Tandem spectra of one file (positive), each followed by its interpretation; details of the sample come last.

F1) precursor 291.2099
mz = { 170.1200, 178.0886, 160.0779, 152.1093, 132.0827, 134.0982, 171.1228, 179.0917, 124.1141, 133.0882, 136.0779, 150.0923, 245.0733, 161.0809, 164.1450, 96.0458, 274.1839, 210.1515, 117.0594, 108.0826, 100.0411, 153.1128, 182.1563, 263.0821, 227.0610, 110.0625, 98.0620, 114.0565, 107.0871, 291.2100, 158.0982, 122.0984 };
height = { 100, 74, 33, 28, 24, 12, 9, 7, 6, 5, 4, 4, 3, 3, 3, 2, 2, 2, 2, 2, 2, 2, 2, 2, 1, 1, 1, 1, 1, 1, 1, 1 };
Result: Tentative composition C17H27N2O2+. This scan alone may not settle the call. Estimated probability 0.72. Observed at 213 s.

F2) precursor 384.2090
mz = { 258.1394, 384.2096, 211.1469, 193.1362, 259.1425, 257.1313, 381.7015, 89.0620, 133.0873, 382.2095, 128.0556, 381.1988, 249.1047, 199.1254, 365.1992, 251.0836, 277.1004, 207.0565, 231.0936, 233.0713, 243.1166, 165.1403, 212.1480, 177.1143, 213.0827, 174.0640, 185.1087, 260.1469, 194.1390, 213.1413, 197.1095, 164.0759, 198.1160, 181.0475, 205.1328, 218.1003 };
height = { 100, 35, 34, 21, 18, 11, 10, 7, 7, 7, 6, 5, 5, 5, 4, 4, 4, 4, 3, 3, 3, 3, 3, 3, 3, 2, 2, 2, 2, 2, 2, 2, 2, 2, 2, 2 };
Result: Ranked ion formulas (unconfirmed): C22H27FN3O2+ (score 0.15, explains 80%). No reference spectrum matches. Observed at 216 s.

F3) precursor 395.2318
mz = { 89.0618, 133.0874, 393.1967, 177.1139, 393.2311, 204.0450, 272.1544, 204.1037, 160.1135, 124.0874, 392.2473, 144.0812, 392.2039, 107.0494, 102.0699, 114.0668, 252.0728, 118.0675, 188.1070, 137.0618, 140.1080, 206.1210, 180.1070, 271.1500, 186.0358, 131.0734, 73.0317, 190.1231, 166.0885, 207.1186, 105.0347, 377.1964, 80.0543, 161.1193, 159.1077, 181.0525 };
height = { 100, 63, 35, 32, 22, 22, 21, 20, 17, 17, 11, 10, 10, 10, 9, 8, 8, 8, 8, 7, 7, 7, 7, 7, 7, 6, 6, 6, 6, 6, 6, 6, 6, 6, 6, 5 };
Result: Low-mass fragments fit 89.0618 C4H9O2+. Often a marker: 89.0618 (polyethylene glycol unit); isomers are possible. No confident formula. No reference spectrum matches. Observed at 218 s.

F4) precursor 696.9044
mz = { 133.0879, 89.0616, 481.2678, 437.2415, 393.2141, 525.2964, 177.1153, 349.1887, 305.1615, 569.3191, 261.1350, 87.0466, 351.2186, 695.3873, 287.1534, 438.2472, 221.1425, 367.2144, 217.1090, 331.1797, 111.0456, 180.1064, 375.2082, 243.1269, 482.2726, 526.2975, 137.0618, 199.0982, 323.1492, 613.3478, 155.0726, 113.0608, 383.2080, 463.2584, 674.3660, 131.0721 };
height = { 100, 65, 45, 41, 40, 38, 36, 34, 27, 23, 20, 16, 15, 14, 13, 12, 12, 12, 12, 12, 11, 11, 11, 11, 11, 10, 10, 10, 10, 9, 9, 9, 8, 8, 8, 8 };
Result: Low-mass fragments fit 89.0616 C4H9O2+. Often a marker: 89.0616 (polyethylene glycol unit); isomers are possible. No confident formula. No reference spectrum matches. Observed at 235 s.

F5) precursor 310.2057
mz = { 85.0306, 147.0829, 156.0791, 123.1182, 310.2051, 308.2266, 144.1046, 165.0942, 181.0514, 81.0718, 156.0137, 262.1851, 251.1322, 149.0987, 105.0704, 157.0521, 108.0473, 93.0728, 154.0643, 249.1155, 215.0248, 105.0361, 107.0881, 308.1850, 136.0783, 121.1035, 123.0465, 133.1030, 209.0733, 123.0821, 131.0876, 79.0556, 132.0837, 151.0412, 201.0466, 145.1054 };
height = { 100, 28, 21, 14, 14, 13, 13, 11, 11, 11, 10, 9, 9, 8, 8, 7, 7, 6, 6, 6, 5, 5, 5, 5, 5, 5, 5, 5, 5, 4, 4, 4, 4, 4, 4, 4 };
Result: Tentative composition C17H28NO4+. This scan alone may not settle the call. Some main peaks are unassigned, so the spectrum may be mixed. Observed at 235 s.

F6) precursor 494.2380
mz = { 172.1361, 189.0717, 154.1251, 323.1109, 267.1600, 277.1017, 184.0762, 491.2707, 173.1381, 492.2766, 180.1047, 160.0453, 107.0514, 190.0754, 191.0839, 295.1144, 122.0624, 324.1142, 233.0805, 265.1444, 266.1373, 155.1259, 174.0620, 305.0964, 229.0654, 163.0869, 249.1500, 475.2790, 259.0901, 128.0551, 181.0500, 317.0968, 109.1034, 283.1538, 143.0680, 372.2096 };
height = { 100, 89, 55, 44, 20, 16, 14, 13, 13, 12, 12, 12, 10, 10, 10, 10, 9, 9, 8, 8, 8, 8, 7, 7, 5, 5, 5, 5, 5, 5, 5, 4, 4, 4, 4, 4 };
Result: Tentative composition C25H36NO9+. This scan alone may not settle the call. Some main peaks are unassigned, so the spectrum may be mixed. Observed at 236 s.

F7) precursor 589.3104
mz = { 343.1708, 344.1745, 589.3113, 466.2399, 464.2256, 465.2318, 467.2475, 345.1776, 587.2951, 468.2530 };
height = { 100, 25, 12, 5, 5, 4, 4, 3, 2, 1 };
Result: Main product ions: 464.2256 C31H30NO3+, 343.1708 C24H23O2+. Tentatively C=CC1=C(C)C(CC2=NC(=Cc3[nH]c(CC4NC(=O)C(C)=C4CC)c(C)c3CCC(=O)O)C(CCC(=O)O)=C2C)NC1=O (C33H40N4O6, [M+H]+). Estimated probability 0.59. Observed at 240 s.
Structure candidates for C33H40N4O6 [M+H]+, most likely first: C=CC1=C(C)C(CC2=NC(=Cc3[nH]c(CC4NC(=O)C(C)=C4CC)c(C)c3CCC(=O)O)C(CCC(=O)O)=C2C)NC1=O, p=59%; other, p=41%

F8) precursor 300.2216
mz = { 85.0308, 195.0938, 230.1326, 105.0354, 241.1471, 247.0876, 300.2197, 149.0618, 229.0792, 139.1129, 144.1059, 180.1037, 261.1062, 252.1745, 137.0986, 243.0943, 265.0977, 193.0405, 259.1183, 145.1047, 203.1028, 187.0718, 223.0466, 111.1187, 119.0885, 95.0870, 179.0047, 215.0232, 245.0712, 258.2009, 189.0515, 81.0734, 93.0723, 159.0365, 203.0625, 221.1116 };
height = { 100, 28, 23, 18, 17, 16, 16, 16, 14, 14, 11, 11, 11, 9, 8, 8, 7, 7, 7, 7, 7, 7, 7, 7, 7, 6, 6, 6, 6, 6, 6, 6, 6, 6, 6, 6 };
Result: Neutral losses: C3H9N to 241.1471. Low-mass fragments fit 111.1187 C8H15+, 95.0870 C7H11+. No confident formula. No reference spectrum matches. Observed at 240 s.

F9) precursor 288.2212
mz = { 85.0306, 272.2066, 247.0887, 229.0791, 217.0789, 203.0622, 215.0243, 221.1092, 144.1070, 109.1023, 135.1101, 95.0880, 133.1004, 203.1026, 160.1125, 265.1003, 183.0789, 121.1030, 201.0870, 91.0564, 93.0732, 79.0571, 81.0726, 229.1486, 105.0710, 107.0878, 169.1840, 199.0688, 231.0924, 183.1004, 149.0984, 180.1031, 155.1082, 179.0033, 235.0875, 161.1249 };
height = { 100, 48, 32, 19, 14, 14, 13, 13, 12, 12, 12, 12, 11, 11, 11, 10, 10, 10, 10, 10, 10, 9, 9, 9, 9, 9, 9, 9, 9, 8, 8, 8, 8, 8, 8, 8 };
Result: Low-mass fragments fit 109.1023 C8H13+. No confident formula. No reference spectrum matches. Observed at 250 s.

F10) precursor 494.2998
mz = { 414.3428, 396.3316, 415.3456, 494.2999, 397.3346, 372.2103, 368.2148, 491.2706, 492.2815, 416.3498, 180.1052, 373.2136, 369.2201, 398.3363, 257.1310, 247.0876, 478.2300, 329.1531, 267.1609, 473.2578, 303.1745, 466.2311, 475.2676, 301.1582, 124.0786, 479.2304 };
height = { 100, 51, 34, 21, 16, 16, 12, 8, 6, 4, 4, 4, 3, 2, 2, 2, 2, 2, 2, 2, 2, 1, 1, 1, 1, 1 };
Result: Neutral losses: SO3 to 414.3428. Fragments: 396.3316 C27H42NO+, 180.1052 C7H18NO2S+. C27H44NO5S+; most likely C27H43NO5S as [M+H]+. No structure assigned. Observed at 250 s.

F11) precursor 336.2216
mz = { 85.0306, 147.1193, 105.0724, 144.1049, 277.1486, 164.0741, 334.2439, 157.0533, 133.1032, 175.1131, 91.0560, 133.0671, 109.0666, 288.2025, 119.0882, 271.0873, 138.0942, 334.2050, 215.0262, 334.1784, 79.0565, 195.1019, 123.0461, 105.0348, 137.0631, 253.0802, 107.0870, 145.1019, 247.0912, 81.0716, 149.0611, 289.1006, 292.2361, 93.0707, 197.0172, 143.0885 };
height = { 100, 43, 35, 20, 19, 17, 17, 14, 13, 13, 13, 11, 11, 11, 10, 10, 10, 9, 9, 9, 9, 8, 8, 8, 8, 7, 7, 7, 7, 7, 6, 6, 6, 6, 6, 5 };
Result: Neutral losses: C3H9N to 277.1486. Low-mass fragments fit 109.0666 C7H9O+, 107.0870 C8H11+, 81.0716 C6H9+. No confident formula. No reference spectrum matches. Observed at 255 s.

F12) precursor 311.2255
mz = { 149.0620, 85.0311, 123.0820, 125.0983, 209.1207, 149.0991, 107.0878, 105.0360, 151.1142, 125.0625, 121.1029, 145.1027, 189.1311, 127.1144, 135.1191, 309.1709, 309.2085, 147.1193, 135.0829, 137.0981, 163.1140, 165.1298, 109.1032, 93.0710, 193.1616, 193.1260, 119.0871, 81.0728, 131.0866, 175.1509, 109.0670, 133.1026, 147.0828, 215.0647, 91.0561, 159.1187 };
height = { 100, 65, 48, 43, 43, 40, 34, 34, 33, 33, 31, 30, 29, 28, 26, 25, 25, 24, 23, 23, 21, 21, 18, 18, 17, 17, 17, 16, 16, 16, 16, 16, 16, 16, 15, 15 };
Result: Tentative composition C18H31O4+. This scan alone may not settle the call. Some main peaks are unassigned, so the spectrum may be mixed. Observed at 260 s.

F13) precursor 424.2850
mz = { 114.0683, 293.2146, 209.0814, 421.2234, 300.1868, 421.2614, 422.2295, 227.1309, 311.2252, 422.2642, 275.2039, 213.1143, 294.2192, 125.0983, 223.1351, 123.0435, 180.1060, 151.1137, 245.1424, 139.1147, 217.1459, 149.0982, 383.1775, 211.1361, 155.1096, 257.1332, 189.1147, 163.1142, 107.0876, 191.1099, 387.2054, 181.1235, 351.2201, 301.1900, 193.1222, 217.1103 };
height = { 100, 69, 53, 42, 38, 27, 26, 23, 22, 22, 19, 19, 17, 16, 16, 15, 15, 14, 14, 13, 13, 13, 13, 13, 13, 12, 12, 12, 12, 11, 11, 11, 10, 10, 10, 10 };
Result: Low-mass fragments fit 151.1137 C10H15O+, 107.0876 C8H11+. No confident formula. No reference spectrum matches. Observed at 260 s.

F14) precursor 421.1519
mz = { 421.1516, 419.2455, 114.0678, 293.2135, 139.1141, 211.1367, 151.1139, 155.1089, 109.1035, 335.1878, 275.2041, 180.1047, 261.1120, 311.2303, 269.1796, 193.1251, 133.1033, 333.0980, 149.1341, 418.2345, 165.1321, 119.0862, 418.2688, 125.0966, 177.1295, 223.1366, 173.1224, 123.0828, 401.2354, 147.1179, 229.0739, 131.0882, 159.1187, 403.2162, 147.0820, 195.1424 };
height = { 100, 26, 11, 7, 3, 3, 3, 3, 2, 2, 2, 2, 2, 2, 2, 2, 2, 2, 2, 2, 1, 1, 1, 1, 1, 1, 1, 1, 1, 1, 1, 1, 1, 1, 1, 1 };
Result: Tentative composition C19H26NaO9+. Another ion of the same compound would help confirm this. Observed at 266 s.

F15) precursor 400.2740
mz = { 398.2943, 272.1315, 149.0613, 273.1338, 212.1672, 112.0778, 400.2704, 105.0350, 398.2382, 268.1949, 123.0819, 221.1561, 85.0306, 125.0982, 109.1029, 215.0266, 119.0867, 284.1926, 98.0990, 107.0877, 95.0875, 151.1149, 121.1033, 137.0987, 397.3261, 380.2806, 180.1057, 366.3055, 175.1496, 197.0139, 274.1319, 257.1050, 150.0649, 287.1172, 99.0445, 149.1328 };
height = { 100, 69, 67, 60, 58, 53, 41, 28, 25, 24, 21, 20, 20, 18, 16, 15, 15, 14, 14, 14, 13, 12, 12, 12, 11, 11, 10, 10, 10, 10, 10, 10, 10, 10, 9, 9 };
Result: Low-mass fragments fit 125.0982 C8H13O+, 109.1029 C8H13+, 95.0875 C7H11+. No confident formula. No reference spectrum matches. Observed at 267 s.

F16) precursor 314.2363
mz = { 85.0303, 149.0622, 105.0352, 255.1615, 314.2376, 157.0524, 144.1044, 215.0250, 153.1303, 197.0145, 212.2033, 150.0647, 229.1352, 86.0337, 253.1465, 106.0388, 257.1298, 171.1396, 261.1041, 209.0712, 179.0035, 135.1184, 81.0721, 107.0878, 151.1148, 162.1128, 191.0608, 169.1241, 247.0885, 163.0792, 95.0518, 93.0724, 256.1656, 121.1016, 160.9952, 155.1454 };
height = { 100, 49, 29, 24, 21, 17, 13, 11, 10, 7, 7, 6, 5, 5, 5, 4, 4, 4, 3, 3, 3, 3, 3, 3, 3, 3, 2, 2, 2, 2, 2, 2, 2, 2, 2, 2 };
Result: Neutral losses: C3H9N to 255.1615. Low-mass fragments fit 85.0303 C4H5O2+. No confident formula. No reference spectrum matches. Observed at 270 s.

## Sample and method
Sample origin: Homo sapiens
Instrument: impact
Method: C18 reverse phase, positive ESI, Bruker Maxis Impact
Extract: methanol-water (1:1)
Clinical group: healthy
Material: feces
Study: SEED Grants - - Fecal
